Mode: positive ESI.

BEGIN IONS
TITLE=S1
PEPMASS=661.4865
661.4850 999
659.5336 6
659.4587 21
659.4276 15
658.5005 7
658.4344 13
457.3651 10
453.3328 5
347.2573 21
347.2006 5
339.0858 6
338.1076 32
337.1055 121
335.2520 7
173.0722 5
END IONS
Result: Tentative composition C34H70NaO10+. Another ion of the same compound would help confirm this. Elutes at 5.4 min.

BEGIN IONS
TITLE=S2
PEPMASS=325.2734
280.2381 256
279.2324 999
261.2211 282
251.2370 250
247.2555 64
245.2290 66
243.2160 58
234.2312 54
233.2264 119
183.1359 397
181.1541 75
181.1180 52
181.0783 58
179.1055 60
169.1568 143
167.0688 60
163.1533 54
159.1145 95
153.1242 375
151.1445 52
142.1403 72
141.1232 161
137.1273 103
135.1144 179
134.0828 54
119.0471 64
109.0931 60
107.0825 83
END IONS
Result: Tentatively the lipid FA 18:2;O ethyl ester (C20H36O3, [M+H]+). Elutes at 5.4 min.
Peak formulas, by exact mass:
- 279.2324 C18H31O2+ (C2H6O lost)
- 261.2211 C18H29O+ (C2H8O2 lost)
- 251.2370 C17H31O+ (C3H6O2 lost)
- 233.2264 C17H29+ (C3H8O3 lost)
- 183.1359 C11H19O2+
- 169.1568 C11H21O+
- 159.1145 C12H15+
- 119.0471 C8H7O+

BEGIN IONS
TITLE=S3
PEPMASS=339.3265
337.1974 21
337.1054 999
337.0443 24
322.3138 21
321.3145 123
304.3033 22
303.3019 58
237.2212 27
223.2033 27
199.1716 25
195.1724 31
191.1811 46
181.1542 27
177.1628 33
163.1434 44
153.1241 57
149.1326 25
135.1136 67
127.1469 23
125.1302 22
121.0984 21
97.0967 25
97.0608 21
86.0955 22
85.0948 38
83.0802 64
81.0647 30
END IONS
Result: Tentative composition C22H43O2+. Some main peaks are unassigned, so the spectrum may be mixed. Elutes at 5.4 min.

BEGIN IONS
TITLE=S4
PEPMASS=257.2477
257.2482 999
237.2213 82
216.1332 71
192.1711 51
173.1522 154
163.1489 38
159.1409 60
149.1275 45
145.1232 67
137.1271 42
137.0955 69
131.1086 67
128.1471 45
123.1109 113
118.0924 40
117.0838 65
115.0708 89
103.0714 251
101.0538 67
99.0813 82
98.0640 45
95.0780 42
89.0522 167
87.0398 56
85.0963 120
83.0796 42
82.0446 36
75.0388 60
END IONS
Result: Tentative composition C16H33O2+. Elutes at 5.4 min.

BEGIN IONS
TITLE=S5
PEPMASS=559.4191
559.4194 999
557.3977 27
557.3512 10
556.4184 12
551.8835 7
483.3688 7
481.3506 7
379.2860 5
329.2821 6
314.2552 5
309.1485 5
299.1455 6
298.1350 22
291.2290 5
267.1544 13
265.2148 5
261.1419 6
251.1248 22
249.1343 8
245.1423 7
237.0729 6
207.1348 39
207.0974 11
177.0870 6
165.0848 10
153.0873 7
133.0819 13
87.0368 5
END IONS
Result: Composition C29H60NaO8+; not identified further. Another ion of the same compound would help confirm this. Elutes at 5.5 min.

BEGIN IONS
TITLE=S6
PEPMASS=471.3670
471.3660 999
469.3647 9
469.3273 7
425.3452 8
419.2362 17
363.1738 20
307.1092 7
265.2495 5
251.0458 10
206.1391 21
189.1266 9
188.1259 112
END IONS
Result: Tentative composition C25H52NaO6+. Another ion of the same compound would help confirm this. Elutes at 5.5 min.

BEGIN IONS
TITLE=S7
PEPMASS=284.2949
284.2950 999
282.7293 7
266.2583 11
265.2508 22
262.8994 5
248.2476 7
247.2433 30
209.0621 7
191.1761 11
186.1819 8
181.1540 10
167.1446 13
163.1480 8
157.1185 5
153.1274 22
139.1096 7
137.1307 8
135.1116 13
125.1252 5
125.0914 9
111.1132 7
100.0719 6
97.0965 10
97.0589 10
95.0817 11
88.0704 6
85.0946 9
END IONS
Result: Tentative composition C18H38NO+. Elutes at 5.5 min.

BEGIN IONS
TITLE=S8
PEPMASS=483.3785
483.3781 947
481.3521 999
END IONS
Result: Composition C30H52NaO3+; not identified further. A better scan would help confirm this. Elutes at 5.5 min.

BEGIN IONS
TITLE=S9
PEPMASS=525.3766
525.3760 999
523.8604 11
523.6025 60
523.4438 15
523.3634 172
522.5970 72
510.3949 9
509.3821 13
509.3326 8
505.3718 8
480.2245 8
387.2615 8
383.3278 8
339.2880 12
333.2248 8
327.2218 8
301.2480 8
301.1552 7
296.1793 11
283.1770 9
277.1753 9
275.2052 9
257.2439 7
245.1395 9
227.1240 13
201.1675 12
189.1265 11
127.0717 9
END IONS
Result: Tentative composition C28H54NaO7+. A better scan would help confirm this. Elutes at 5.5 min.

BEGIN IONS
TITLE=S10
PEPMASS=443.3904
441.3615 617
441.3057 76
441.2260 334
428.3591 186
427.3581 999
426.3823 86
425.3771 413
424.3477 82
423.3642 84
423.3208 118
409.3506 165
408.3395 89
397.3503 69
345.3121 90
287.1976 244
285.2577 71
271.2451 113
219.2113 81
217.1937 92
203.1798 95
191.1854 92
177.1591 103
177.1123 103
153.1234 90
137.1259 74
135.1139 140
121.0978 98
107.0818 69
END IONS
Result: Composition C30H51O2+; not identified further. A better scan would help confirm this. Elutes at 5.5 min.

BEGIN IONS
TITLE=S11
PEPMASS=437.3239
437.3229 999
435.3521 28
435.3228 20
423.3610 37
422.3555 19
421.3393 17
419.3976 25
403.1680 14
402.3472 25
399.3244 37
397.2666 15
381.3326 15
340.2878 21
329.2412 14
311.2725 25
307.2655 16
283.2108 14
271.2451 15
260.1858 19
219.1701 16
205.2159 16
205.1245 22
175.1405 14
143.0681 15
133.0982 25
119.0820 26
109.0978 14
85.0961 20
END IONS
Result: Tentative composition C24H46NaO5+. Another ion of the same compound would help confirm this. Elutes at 5.5 min.

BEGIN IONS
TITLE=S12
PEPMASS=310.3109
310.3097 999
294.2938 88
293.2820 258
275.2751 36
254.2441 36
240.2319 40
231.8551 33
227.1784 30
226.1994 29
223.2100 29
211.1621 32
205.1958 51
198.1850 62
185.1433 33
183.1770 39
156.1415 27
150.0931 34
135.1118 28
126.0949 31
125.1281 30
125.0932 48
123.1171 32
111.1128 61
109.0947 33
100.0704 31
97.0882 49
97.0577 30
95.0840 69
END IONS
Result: Tentative composition C20H40NO+. Elutes at 5.6 min.

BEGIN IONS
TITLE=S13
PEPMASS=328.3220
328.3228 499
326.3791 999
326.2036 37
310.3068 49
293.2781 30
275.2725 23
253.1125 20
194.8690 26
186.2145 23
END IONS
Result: Tentative composition C20H42NO2+. Some main peaks are unassigned, so the spectrum may be mixed. Elutes at 5.6 min.

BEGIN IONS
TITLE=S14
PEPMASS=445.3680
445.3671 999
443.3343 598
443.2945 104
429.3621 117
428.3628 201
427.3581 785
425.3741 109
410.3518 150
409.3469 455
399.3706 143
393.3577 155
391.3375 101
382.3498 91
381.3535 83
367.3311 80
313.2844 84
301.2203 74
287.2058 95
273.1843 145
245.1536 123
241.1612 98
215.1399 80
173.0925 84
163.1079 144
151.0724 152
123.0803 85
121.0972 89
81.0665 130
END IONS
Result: Tentative composition C29H49O3+. Elutes at 5.6 min.

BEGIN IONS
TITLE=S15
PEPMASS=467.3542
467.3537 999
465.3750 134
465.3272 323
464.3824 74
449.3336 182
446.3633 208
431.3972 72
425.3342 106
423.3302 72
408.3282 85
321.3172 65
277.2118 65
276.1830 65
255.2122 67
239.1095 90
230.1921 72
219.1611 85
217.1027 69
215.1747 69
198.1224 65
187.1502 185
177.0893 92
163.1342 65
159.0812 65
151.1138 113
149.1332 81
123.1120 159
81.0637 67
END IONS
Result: Tentative composition C31H47O3+. A better scan would help confirm this. Some main peaks are unassigned, so the spectrum may be mixed. Elutes at 5.6 min.

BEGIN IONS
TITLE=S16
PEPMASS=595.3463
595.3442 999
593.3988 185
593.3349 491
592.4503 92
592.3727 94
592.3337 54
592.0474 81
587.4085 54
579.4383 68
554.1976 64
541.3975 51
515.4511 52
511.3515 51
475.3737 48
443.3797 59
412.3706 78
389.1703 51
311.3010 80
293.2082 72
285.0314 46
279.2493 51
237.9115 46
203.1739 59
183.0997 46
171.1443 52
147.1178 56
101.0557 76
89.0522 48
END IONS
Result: Tentative composition C30H52NaO10+. Another ion of the same compound would help confirm this. Elutes at 5.6 min.

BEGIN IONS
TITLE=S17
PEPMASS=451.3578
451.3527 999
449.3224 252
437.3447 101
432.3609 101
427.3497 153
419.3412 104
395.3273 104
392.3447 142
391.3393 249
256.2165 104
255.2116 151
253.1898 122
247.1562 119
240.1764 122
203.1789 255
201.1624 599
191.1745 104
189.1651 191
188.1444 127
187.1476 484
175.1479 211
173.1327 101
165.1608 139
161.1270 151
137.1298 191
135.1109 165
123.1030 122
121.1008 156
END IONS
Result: Composition C31H47O2+; not identified further. Elutes at 5.7 min.

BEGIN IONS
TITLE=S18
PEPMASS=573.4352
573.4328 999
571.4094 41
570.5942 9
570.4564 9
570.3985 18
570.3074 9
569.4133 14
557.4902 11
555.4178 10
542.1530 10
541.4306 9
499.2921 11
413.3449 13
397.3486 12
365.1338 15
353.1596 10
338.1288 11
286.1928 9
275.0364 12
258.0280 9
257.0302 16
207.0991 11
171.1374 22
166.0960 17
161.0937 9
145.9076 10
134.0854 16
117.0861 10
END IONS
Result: Composition C30H62NaO8+; not identified further. Another ion of the same compound would help confirm this. Elutes at 5.7 min.

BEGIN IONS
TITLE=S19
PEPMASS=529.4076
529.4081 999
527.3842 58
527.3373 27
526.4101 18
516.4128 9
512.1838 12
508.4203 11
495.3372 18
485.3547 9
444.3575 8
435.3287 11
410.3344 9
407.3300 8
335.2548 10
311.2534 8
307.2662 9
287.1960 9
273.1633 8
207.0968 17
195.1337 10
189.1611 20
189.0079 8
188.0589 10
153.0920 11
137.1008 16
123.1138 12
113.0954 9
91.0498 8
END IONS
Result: Tentative composition C28H58NaO7+. Another ion of the same compound would help confirm this. Elutes at 5.7 min.

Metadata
Organism: Homo sapiens
MS platform: maXis
Clinical group: healthy
Material: skin
Data set: DrugMetabolism
Keywords: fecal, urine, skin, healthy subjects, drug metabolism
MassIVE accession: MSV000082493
